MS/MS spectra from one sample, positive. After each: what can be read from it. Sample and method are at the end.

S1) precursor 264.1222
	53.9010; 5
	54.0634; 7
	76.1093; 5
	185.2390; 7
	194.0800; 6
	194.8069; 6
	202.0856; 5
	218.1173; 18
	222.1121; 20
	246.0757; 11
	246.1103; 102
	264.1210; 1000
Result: Precursor loses H2O to 246.1103. Composition C14H18NO4+; not identified further. A better scan would help confirm this. Eluted at 101 s.

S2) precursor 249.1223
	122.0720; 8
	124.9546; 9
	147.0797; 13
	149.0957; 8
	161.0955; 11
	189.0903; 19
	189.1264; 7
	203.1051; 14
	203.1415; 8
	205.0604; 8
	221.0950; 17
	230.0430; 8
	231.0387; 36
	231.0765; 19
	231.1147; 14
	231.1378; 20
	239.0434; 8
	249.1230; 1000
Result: Best ion formula, uncertain: C13H17N2O3+. A better scan would help confirm this. Eluted at 104 s.

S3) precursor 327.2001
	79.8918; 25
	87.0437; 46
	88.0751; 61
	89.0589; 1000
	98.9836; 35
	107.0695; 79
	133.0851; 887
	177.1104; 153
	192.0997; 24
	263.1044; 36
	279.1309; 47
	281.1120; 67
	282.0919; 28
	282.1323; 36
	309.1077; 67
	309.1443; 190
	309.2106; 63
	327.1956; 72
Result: Best structure, with high confidence: heptaethylene glycol, OCCOCCOCCOCCOCCOCCOCCO (C14H30O8, [M+H]+). Likely class: Organooxygen compounds. A better scan would help confirm this. Eluted at 109 s.
Structure candidates for C14H30O8 [M+H]+, most likely first: heptaethylene glycol, OCCOCCOCCOCCOCCOCCOCCO (92%); none of these (8%)

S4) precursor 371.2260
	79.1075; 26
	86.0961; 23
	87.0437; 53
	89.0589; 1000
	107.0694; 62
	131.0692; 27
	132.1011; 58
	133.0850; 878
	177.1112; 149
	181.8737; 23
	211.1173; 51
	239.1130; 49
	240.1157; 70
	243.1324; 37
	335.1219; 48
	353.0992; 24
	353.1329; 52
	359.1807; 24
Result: Peaks explained: 177.1112 C8H17O4+, 133.0850 C6H13O3+, 107.0694 C4H11O3+, 89.0589 C4H9O2+. Tentatively Octaethylene glycol, OCCOCCOCCOCCOCCOCCOCCOCCO (C16H34O9, [M+H]+). Likely class: Organooxygen compounds. Eluted at 110 s.
Structure candidates for C16H34O9 [M+H]+, most likely first: Octaethylene glycol, OCCOCCOCCOCCOCCOCCOCCOCCO (55%); none of these (45%)

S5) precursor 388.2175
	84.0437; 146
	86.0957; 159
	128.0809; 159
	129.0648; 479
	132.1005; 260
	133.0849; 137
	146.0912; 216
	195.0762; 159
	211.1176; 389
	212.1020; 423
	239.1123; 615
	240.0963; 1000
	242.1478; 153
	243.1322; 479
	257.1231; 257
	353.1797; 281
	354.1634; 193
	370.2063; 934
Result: Precursor loses H2O to 370.2063, H2O + NH3 to 353.1797. Tentatively Gln-Gln-Ile, CCC(C)C(NC(=O)C(CCC(N)=O)NC(=O)C(N)CCC(N)=O)C(=O)O or a related isomer (C16H29N5O6, [M+H]+). Eluted at 112 s.
Structure candidates for C16H29N5O6 [M+H]+, most likely first: Gln-Gln-Leu, CC(C)CC(NC(=O)C(CCC(N)=O)NC(=O)C(N)CCC(N)=O)C(=O)O (28%); Gln-Gln-Ile, CCC(C)C(NC(=O)C(CCC(N)=O)NC(=O)C(N)CCC(N)=O)C(=O)O (15%); none of these (57%)

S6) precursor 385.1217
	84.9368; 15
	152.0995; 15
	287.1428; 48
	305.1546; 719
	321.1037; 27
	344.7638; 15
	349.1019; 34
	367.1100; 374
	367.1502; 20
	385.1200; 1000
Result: Precursor loses H2O to 367.1100, HPO3 to 305.1546. Best ion formula, uncertain: C12H27NaO10P+. Another ion of the same compound would help confirm this. Eluted at 115 s.

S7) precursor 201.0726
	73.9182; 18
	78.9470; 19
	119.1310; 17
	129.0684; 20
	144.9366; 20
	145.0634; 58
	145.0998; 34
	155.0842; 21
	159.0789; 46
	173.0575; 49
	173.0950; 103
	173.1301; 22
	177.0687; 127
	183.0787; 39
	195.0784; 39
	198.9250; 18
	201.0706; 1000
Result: Small ions: 155.0842 C12H11+, 129.0684 C10H9+. No formula scored well. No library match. Eluted at 119 s.

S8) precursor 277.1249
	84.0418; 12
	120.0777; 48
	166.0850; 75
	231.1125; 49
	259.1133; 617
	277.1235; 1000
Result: Precursor loses H2O to 259.1133. Best ion formula, uncertain: C10H22NaO7+. Another ion of the same compound would help confirm this. Eluted at 123 s.

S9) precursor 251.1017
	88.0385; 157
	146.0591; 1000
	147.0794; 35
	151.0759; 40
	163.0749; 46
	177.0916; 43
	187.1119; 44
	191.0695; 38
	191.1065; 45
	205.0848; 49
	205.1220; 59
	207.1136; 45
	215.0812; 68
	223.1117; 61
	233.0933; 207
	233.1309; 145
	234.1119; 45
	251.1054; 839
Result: Small ions: 88.0385 C3H6NO2+. Formula candidates: C12H15N2O4+ (score 0.85, explains 36%). Top candidate: [M+H]+ of C12H14N2O4. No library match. Eluted at 124 s.

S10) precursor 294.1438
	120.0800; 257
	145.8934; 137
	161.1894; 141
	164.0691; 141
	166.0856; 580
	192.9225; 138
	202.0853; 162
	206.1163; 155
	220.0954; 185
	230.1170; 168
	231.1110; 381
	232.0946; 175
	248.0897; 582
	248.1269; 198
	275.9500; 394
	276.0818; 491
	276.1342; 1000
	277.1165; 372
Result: Precursor loses NH3 to 277.1165. Best ion formula, uncertain: C14H20N3O4+. This spectrum alone may not be enough to confirm it. Eluted at 124 s.

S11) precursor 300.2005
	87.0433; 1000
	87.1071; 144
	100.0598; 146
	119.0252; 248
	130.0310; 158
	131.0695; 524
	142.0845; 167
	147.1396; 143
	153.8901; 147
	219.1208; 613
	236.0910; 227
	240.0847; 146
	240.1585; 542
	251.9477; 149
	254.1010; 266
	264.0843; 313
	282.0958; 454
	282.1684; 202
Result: Best ion formula, uncertain: C12H30NO7+. A better scan would help confirm this. Eluted at 125 s.

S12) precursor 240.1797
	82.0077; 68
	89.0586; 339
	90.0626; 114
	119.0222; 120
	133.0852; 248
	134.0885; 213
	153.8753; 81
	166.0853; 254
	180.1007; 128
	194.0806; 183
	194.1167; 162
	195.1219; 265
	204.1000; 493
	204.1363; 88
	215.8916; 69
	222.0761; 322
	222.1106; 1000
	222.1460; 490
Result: Precursor loses C2H7N to 195.1219. Best ion formula, uncertain: C10H26NO5+. This spectrum alone may not be enough to confirm it. Eluted at 127 s.

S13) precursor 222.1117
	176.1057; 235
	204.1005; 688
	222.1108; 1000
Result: Precursor loses H2O to 204.1005, CH2O2 to 176.1057. Fragments: 204.1005 C12H14NO2+, 176.1057 C11H14NO+. Likely formula C12H15NO3 ([M+H]+, ion C12H16NO3+). Eluted at 128 s.

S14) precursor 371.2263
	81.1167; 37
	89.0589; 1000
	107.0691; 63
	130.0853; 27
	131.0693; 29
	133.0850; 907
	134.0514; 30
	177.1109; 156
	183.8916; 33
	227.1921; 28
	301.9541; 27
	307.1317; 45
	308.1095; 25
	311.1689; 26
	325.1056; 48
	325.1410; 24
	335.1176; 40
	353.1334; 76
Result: Tentatively Octaethylene glycol, OCCOCCOCCOCCOCCOCCOCCOCCO (C16H34O9, [M+H]+). Likely class: Organooxygen compounds. Eluted at 131 s.
Structure candidates for C16H34O9 [M+H]+, most likely first: Octaethylene glycol, OCCOCCOCCOCCOCCOCCOCCOCCO (56%); none of these (44%)

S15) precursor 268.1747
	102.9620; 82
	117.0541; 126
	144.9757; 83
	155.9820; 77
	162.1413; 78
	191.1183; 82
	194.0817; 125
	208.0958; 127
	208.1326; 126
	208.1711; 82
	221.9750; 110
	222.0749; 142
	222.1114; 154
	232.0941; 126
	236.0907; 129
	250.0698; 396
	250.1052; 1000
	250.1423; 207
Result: Best ion formula, uncertain: C11H26NO6+. This spectrum alone may not be enough to confirm it. Eluted at 131 s.

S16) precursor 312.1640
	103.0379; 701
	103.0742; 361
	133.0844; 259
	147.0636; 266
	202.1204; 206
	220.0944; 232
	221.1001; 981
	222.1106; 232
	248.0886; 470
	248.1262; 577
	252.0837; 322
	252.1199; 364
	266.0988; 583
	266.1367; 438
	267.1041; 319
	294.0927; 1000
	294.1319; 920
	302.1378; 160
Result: Precursor loses C2H7N to 267.1041, C3H9NO2 to 221.1001. Best ion formula, uncertain: C12H26NO8+. A better scan would help confirm this. Eluted at 137 s.

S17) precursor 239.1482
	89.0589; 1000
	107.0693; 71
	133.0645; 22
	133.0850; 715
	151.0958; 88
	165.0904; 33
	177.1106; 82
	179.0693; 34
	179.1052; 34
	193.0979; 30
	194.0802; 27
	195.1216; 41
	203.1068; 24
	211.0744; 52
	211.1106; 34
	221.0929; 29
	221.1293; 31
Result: Peaks explained: 195.1216 C8H19O5+, 177.1106 C8H17O4+, 151.0958 C6H15O4+, 133.0850 C6H13O3+, 107.0693 C4H11O3+, 89.0589 C4H9O2+. Tentatively pentaethylene glycol, OCCOCCOCCOCCOCCO (C10H22O6, [M+H]+). Likely class: Organooxygen compounds. Eluted at 141 s.
Structure candidates for C10H22O6 [M+H]+, most likely first: pentaethylene glycol, OCCOCCOCCOCCOCCO (60%); none of these (40%)

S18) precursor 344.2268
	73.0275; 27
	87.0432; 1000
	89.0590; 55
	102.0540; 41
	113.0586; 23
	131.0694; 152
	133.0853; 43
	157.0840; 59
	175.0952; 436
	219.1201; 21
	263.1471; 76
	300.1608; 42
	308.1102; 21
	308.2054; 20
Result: Tentatively heptaethylene glycol, OCCOCCOCCOCCOCCOCCOCCO (C14H30O8, [M+NH4]+). Eluted at 143 s.
Structure candidates for C14H30O8 [M+NH4]+, most likely first: heptaethylene glycol, OCCOCCOCCOCCOCCOCCOCCO (66%); none of these (34%)

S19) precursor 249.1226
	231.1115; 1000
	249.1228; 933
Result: Precursor loses H2O to 231.1115. Likely formula C13H16N2O3 ([M+H]+, ion C13H17N2O3+). Eluted at 148 s.
Structure candidates for C13H16N2O3 [M+H]+, most likely first: CC1=C(N2CC2)C(=O)C(CCO)=C(N2CC2)C1=O (7%); Cc1c(CO)c2c(n1C)C(=O)C=C(N(C)C)C2=O (7%); none of these (86%)

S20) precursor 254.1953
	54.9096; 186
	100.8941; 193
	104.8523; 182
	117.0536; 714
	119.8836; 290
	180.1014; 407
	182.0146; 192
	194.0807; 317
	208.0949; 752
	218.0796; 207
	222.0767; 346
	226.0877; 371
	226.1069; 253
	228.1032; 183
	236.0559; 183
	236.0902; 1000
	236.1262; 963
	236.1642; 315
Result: Best ion formula, uncertain: C11H28NO5+. A better scan would help confirm this. Eluted at 156 s.

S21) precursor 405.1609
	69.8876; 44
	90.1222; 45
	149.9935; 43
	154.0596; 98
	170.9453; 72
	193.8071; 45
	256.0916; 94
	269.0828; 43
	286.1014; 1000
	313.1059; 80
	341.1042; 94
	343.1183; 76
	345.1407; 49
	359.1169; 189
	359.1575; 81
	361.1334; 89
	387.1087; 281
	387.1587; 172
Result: Precursor loses C2H6O to 359.1169. Small ions: 154.0596 C6H8N3O2+. No formula scored well. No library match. Eluted at 157 s.

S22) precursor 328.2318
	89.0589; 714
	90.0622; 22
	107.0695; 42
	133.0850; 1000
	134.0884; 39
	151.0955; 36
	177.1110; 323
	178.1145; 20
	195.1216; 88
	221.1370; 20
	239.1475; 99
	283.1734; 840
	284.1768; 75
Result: Precursor loses C2H7N to 283.1734. Peaks explained: 283.1734 C12H27O7+, 133.0850 C6H13O3+. Tentatively CCOCCOCCOCCOCCOCCOCCO (C14H30O7, [M+NH4]+). Likely class: Organooxygen compounds. Eluted at 158 s.
Structure candidates for C14H30O7 [M+NH4]+, most likely first: CCOCCOCCOCCOCCOCCOCCO (63%); none of these (37%)

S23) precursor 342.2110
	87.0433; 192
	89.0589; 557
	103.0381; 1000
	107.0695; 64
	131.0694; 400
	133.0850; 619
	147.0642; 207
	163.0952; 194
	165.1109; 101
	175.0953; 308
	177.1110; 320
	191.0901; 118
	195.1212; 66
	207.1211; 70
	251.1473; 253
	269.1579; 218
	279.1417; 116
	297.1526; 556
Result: Precursor loses C2H7N to 297.1526, C3H9NO2 to 251.1473. Tentatively CCOC(=O)COCCOCCOCCOCCOCCO or a related isomer (C14H28O8, [M+NH4]+). Eluted at 161 s.
Structure candidates for C14H28O8 [M+NH4]+, most likely first: CCOC(=O)COCCOCCOCCOCCOCCO (42%); none of these (58%)

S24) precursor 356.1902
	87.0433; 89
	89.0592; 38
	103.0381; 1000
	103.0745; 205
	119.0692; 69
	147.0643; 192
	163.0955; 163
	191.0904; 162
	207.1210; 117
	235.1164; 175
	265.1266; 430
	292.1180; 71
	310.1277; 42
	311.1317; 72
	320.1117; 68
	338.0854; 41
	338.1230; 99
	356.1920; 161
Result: Precursor loses C3H9NO2 to 265.1266. Likely formula C14H26O9 ([M+NH4]+, ion C14H30NO9+). Eluted at 163 s.
Structure candidates for C14H26O9 [M+NH4]+, most likely first: CCOC(=O)COCCOCCOCCOCCOCC(=O)O (21%); none of these (79%)

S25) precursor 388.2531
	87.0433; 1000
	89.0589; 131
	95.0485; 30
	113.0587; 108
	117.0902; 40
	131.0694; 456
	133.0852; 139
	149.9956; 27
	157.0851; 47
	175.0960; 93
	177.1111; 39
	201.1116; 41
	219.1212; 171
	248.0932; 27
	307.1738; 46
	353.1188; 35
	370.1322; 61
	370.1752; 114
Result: Tentatively Octaethylene glycol, OCCOCCOCCOCCOCCOCCOCCOCCO or a related isomer (C16H34O9, [M+NH4]+). Likely class: Organooxygen compounds. Eluted at 166 s.
Structure candidates for C16H34O9 [M+NH4]+, most likely first: Octaethylene glycol, OCCOCCOCCOCCOCCOCCOCCOCCO (45%); none of these (55%)

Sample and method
Source given for the study: environmental samples
Acquired on: LTQ Orbitrap Elite
Material: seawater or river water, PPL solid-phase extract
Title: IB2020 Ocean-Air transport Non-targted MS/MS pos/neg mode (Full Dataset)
